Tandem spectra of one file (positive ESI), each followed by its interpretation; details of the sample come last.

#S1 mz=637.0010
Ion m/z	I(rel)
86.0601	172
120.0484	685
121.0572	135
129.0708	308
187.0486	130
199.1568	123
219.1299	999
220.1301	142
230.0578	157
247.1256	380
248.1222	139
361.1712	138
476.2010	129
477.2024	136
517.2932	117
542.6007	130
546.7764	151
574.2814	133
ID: By mass alone: 129.0708 C10H9+, 86.0601 C4H8NO+. Formula: undetermined. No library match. Retention time: 3.3 min.

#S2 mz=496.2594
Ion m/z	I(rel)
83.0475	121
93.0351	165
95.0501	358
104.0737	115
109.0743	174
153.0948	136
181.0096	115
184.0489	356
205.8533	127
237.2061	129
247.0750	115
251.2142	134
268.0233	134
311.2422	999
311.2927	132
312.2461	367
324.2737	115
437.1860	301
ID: Precursor loses C3H9N to 437.1860. By mass alone: 95.0501 C6H7O+. Formula: undetermined. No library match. Retention time: 4.5 min.

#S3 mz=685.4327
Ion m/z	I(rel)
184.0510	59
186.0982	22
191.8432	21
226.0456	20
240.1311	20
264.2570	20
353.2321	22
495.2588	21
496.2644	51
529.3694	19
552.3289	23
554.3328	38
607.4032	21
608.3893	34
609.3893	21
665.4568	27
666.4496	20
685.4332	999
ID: Ion formula probably C42H63NaO4P+. Another ion of the same compound would help confirm this. Retention time: 6.4 min.

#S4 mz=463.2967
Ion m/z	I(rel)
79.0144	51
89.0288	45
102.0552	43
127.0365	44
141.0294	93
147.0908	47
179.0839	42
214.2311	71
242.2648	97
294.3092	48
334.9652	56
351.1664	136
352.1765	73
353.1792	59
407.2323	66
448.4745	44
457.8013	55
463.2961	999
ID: Precursor loses C4H8 to 407.2323. By mass alone: 102.0552 C4H8NO2+. Formula: undetermined. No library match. Retention time: 6.5 min.

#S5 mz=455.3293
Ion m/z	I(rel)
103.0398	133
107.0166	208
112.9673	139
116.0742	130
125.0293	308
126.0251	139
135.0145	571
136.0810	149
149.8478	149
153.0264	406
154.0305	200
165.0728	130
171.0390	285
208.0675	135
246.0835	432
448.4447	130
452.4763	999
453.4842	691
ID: By mass alone: 171.0390 C6H7N2O4+, 103.0398 C4H7O3+. Formula: undetermined. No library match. Retention time: 6.7 min.

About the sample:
Species: Homo sapiens
Mass spectrometer: maXis
Method: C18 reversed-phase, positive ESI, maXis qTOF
Material: sputum
Project: Cross Sectional CF Sputum Samples
